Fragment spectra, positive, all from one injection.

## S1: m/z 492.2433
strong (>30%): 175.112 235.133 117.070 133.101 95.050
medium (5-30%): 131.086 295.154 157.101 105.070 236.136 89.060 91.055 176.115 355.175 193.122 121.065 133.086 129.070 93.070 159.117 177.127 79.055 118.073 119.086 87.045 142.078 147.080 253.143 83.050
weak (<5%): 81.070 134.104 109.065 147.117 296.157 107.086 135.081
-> Ion C22H38NO11+, likely [M+NH4]+ of C22H34O11; structure open. A better scan would help confirm this. tR 237 s.
Peaks:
- 355.175: C18H27O7+
- 295.154: C16H23O5+
- 253.143: C14H21O4+
- 235.133: C14H19O3+
- 193.122: C12H17O2+
- 177.127: C12H17O+
- 175.112: C12H15O+
- 159.117: C12H15+
- 157.101: C12H13+
- 147.117: C11H15+
- 147.080: C10H11O+
- 135.081: C9H11O+
- 131.086: C10H11+
- 129.070: C10H9+
- 121.065: C8H9O+
- 119.086: C9H11+
- 117.070: C9H9+
- 109.065: C7H9O+
- 107.086: C8H11+
- 105.070: C8H9+
- 95.050: C6H7O+
- 93.070: C7H9+
- 91.055: C7H7+
- 89.060: C4H9O2+
- 87.045: C4H7O2+
- 83.050: C5H7O+
- 81.070: C6H9+
- 79.055: C6H7+

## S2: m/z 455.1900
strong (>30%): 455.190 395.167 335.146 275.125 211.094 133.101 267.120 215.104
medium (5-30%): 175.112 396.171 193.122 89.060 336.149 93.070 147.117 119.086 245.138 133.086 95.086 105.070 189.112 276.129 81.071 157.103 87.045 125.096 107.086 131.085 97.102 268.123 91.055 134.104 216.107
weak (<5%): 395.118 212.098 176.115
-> Ion C20H32NaO10+, likely [M+Na]+ of C20H32O10; structure open. tR 236 s.
Peaks:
- 455.190: precursor
- 395.167: C18H28NaO8+ (C2H4O2 lost)
- 275.125: C14H20NaO4+
- 267.120: C12H20NaO5+
- 215.104: C12H16NaO2+
- 211.094: C9H16NaO4+
- 189.112: C9H17O4+
- 157.103: C12H13+
- 147.117: C11H15+
- 131.085: C10H11+
- 125.096: C8H13O+
- 119.086: C9H11+
- 107.086: C8H11+
- 105.070: C8H9+
- 97.102: C7H13+
- 95.086: C7H11+
- 93.070: C7H9+
- 91.055: C7H7+
- 89.060: C4H9O2+
- 87.045: C4H7O2+
- 81.071: C6H9+
Possible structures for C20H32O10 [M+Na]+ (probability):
- 5,6,7,8-tetraacetyloxydodecanoic acid, CCCCC(OC(C)=O)C(OC(C)=O)C(OC(C)=O)C(CCCC(=O)O)OC(C)=O 20%
- none of these 80%

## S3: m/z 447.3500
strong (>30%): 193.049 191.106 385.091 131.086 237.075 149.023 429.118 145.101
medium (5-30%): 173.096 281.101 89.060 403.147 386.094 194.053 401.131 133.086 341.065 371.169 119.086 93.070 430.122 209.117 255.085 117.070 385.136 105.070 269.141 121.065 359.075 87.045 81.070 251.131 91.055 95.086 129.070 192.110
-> Best ion formula, uncertain: C28H47O4+. A better scan would help confirm this. tR 235 s.
Peaks:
- 251.131: C14H19O4+
- 209.117: C12H17O3+
- 193.049: C10H9O4+
- 191.106: C12H15O2+
- 173.096: C12H13O+
- 149.023: C8H5O3+
- 145.101: C11H13+
- 131.086: C10H11+
- 129.070: C10H9+
- 121.065: C8H9O+
- 119.086: C9H11+
- 117.070: C9H9+
- 105.070: C8H9+
- 95.086: C7H11+
- 93.070: C7H9+
- 91.055: C7H7+
- 87.045: C4H7O2+
- 81.070: C6H9+

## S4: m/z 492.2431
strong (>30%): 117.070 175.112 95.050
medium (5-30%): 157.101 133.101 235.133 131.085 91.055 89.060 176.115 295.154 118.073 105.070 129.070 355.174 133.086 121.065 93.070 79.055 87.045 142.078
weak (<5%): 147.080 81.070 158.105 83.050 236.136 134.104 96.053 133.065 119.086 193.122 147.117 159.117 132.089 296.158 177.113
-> Ion C22H38NO11+, likely [M+NH4]+ of C22H34O11; structure open. tR 231 s.
Peaks:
- 355.174: C18H27O7+
- 295.154: C16H23O5+
- 235.133: C14H19O3+
- 175.112: C12H15O+
- 157.101: C12H13+
- 147.080: C10H11O+
- 131.085: C10H11+
- 129.070: C10H9+
- 121.065: C8H9O+
- 117.070: C9H9+
- 105.070: C8H9+
- 95.050: C6H7O+
- 93.070: C7H9+
- 91.055: C7H7+
- 89.060: C4H9O2+
- 87.045: C4H7O2+
- 79.055: C6H7+

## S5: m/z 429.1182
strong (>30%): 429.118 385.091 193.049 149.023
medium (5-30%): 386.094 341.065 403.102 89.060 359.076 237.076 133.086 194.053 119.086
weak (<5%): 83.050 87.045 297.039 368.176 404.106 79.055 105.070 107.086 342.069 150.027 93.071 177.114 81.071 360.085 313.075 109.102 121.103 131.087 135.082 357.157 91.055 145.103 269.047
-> Best ion formula, uncertain: C22H21O9+. tR 224 s.
Peaks:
- 429.118: precursor
- 403.102: C20H19O9+ (C2H2 lost)
- 385.091: C20H17O8+ (C2H4O lost)
- 359.076: C18H15O8+ (C4H6O lost)
- 341.065: C18H13O7+ (C4H8O2 lost)
- 297.039: C16H9O6+
- 237.076: C12H13O5+
- 193.049: C10H9O4+
- 149.023: C8H5O3+
- 135.082: C9H11O+
- 131.087: C10H11+
- 121.103: C9H13+
- 119.086: C9H11+
- 109.102: C8H13+
- 107.086: C8H11+
- 105.070: C8H9+
- 93.071: C7H9+
- 89.060: C4H9O2+
- 87.045: C4H7O2+
- 83.050: C5H7O+
- 81.071: C6H9+
- 79.055: C6H7+

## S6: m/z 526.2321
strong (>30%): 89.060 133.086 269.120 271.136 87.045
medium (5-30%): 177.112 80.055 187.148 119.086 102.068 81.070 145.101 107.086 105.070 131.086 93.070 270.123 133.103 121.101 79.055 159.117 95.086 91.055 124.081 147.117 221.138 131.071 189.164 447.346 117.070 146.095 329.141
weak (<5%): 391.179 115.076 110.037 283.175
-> Small ions: 89.060 C4H9O2+, 87.045 C4H7O2+, 81.070 C6H9+, 79.055 C6H7+. Possible markers: 89.060 (polyethylene glycol unit). tR 214 s.

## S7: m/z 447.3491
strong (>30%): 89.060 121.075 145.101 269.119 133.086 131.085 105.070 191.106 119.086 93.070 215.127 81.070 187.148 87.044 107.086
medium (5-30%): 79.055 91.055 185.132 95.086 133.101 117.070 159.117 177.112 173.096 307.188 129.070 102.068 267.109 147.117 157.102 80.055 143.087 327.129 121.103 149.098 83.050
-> Small ions: 121.103 C9H13+, 89.060 C4H9O2+, 87.044 C4H7O2+, 81.070 C6H9+, 79.055 C6H7+. Possible markers: 89.060 (polyethylene glycol unit). tR 217 s.

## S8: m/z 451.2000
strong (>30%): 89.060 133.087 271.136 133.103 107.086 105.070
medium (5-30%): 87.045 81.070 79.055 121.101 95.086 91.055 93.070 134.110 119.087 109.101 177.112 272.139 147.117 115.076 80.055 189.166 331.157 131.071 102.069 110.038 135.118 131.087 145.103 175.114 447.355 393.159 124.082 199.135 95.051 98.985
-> Best ion formula, uncertain: C20H35O9S+. tR 218 s.
Peaks:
- 393.159: C17H29O8S+ (C3H6O lost)
- 271.136: C14H23O3S+
- 199.135: C11H19O3+
- 189.166: C11H25S+
- 175.114: C9H19OS+
- 147.117: C11H15+
- 145.103: C11H13+
- 135.118: C10H15+
- 131.087: C10H11+
- 131.071: C6H11O3+
- 121.101: C9H13+
- 119.087: C9H11+
- 115.076: C6H11O2+
- 109.101: C8H13+
- 107.086: C8H11+
- 105.070: C8H9+
- 95.086: C7H11+
- 95.051: C6H7O+
- 93.070: C7H9+
- 91.055: C7H7+
- 89.060: C4H9O2+
- 87.045: C4H7O2+
- 81.070: C6H9+
- 79.055: C6H7+

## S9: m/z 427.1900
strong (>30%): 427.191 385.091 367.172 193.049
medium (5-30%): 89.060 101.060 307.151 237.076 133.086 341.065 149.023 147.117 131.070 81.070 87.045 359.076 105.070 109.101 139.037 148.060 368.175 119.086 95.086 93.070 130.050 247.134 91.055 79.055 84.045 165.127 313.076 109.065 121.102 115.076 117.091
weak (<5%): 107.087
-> Best ion formula, uncertain: C19H32NaO9+. This ion alone may not settle the call. tR 234 s.
Peaks:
- 427.191: precursor
- 367.172: C17H28NaO7+ (C2H4O2 lost)
- 237.076: C10H14NaO5+
- 165.127: C11H17O+
- 149.023: C8H5O3+
- 147.117: C11H15+
- 139.037: C5H8NaO3+
- 131.070: C6H11O3+
- 121.102: C9H13+
- 119.086: C9H11+
- 117.091: C6H13O2+
- 115.076: C6H11O2+
- 109.101: C8H13+
- 109.065: C7H9O+
- 107.087: C8H11+
- 105.070: C8H9+
- 101.060: C5H9O2+
- 95.086: C7H11+
- 93.070: C7H9+
- 91.055: C7H7+
- 89.060: C4H9O2+
- 87.045: C4H7O2+
- 81.070: C6H9+
- 79.055: C6H7+

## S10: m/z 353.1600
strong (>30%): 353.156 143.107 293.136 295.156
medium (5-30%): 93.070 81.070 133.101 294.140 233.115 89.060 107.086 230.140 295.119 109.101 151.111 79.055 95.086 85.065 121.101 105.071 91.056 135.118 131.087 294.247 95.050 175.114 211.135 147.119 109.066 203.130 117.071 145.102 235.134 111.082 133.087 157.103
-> Ion C16H26NaO7+, likely [M+Na]+ of C16H26O7; structure open. This ion alone may not settle the call. tR 221 s.
Peaks:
- 353.156: precursor
- 295.156: C16H23O5+ (H3NaO2 lost)
- 293.136: C14H22NaO5+ (C2H4O2 lost)
- 235.134: C14H19O3+
- 233.115: C12H18NaO3+
- 211.135: C12H19O3+
- 203.130: C10H19O4+
- 175.114: C12H15O+
- 157.103: C12H13+
- 147.119: C11H15+
- 145.102: C11H13+
- 143.107: C8H15O2+
- 135.118: C10H15+
- 131.087: C10H11+
- 121.101: C9H13+
- 117.071: C9H9+
- 111.082: C7H11O+
- 109.101: C8H13+
- 109.066: C7H9O+
- 107.086: C8H11+
- 105.071: C8H9+
- 95.086: C7H11+
- 95.050: C6H7O+
- 93.070: C7H9+
- 91.056: C7H7+
- 89.060: C4H9O2+
- 85.065: C5H9O+
- 81.070: C6H9+
- 79.055: C6H7+

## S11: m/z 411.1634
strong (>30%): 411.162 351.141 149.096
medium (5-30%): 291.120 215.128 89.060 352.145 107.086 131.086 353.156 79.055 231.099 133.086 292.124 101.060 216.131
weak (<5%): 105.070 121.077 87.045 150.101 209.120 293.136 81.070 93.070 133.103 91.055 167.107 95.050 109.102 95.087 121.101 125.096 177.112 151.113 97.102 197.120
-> Best ion formula, uncertain: C18H28NaO9+. tR 218 s.
Peaks:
- 411.162: precursor
- 353.156: C16H26NaO7+ (C2H2O2 lost)
- 351.141: C16H24NaO7+ (C2H4O2 lost)
- 231.099: C12H16NaO3+
- 209.120: C12H17O3+
- 167.107: C10H15O2+
- 151.113: C10H15O+
- 149.096: C10H13O+
- 131.086: C10H11+
- 125.096: C8H13O+
- 121.101: C9H13+
- 109.102: C8H13+
- 107.086: C8H11+
- 105.070: C8H9+
- 101.060: C5H9O2+
- 95.087: C7H11+
- 95.050: C6H7O+
- 93.070: C7H9+
- 91.055: C7H7+
- 89.060: C4H9O2+
- 87.045: C4H7O2+
- 81.070: C6H9+
- 79.055: C6H7+

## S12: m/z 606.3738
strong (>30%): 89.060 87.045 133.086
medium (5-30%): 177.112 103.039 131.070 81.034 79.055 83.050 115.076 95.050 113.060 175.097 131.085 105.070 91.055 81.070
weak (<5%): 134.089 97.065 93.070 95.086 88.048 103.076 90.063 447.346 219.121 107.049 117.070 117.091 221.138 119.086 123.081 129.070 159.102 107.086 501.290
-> Ion C26H56NO14+, likely [M+NH4]+ of C26H52O14; structure open. A better scan would help confirm this. tR 161 s.
Peaks:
- 175.097: C8H15O4+
- 131.085: C10H11+
- 131.070: C6H11O3+
- 115.076: C6H11O2+
- 113.060: C6H9O2+
- 105.070: C8H9+
- 103.039: C4H7O3+
- 97.065: C6H9O+
- 95.086: C7H11+
- 95.050: C6H7O+
- 93.070: C7H9+
- 91.055: C7H7+
- 89.060: C4H9O2+
- 87.045: C4H7O2+
- 83.050: C5H7O+
- 81.070: C6H9+
- 81.034: C5H5O+
- 79.055: C6H7+
Possible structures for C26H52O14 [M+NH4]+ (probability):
- CCOC(=O)COCCOCCOCCOCCOCCOCCOCCOCCOCCOCCOCCO (in silico) 9%
- COC(=O)CCOCCOCCOCCOCCOCCOCCOCCOCCOCCOCCOCCO 5%
- none of these 86%

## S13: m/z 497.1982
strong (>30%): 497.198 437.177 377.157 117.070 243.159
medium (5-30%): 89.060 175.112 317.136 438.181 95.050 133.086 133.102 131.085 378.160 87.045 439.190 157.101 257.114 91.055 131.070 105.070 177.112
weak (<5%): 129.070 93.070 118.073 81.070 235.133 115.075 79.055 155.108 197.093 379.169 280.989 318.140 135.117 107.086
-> Ion C22H34NaO11+, likely [M+Na]+ of C22H34O11; structure open. tR 233 s.
Peaks:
- 497.198: precursor
- 439.190: C20H32NaO9+ (C2H2O2 lost)
- 437.177: C20H30NaO9+ (C2H4O2 lost)
- 317.136: C16H22NaO5+
- 280.989: C9H6NaO9+
- 257.114: C14H18NaO3+
- 197.093: C12H14NaO+
- 157.101: C12H13+
- 155.108: C9H15O2+
- 135.117: C10H15+
- 131.085: C10H11+
- 131.070: C6H11O3+
- 129.070: C10H9+
- 117.070: C9H9+
- 115.075: C6H11O2+
- 107.086: C8H11+
- 105.070: C8H9+
- 95.050: C6H7O+
- 93.070: C7H9+
- 91.055: C7H7+
- 89.060: C4H9O2+
- 87.045: C4H7O2+
- 81.070: C6H9+
- 79.055: C6H7+

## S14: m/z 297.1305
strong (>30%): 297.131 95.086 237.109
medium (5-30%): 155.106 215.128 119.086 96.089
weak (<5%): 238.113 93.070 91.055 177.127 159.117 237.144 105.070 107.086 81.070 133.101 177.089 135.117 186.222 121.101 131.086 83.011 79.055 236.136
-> Ion C13H22NaO6+, likely [M+Na]+ of C13H22O6; structure open. tR 236 s.
Peaks:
- 297.131: precursor
- 237.109: C11H18NaO4+ (C2H4O2 lost)
- 159.117: C12H15+
- 155.106: C9H15O2+
- 119.086: C9H11+
- 95.086: C7H11+
- 93.070: C7H9+
- 91.055: C7H7+
Possible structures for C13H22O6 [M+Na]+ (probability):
- (3,5-diacetyloxy-2,4-dimethylpentyl) acetate, CC(=O)OCC(C)C(OC(C)=O)C(C)COC(C)=O 5%
- 2,2-bis(acetyloxymethyl)pentyl acetate, CCCC(COC(C)=O)(COC(C)=O)COC(C)=O 5%
- 4,7-diacetyloxyheptyl acetate, CC(=O)OCCCC(CCCOC(C)=O)OC(C)=O 4%
- none of these 86%

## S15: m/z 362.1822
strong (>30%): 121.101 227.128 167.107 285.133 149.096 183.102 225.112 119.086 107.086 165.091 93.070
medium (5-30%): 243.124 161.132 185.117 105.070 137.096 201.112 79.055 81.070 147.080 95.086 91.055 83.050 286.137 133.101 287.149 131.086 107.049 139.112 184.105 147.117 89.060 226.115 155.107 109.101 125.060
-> Ion C16H28NO8+, likely [M+NH4]+ of C16H24O8; structure open. tR 214 s.
Peaks:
- 287.149: C14H23O6+ (C2H5NO2 lost)
- 285.133: C14H21O6+ (C2H7NO2 lost)
- 243.124: C12H19O5+
- 227.128: C12H19O4+
- 225.112: C12H17O4+
- 201.112: C10H17O4+
- 185.117: C10H17O3+
- 183.102: C10H15O3+
- 167.107: C10H15O2+
- 165.091: C10H13O2+
- 161.132: C12H17+
- 155.107: C9H15O2+
- 149.096: C10H13O+
- 147.117: C11H15+
- 147.080: C10H11O+
- 139.112: C9H15O+
- 137.096: C9H13O+
- 131.086: C10H11+
- 125.060: C7H9O2+
- 121.101: C9H13+
- 119.086: C9H11+
- 109.101: C8H13+
- 107.086: C8H11+
- 107.049: C7H7O+
- 105.070: C8H9+
- 95.086: C7H11+
- 93.070: C7H9+
- 91.055: C7H7+
- 89.060: C4H9O2+
- 83.050: C5H7O+
- 81.070: C6H9+
- 79.055: C6H7+

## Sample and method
Source: Homo sapiens
Acquired on: Q Exactive
Preparation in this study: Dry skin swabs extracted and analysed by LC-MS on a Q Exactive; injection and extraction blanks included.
Material: skin swab, left hip (dry swab)
Clinical group: post rupture
Time: 6 days since placement
Dataset: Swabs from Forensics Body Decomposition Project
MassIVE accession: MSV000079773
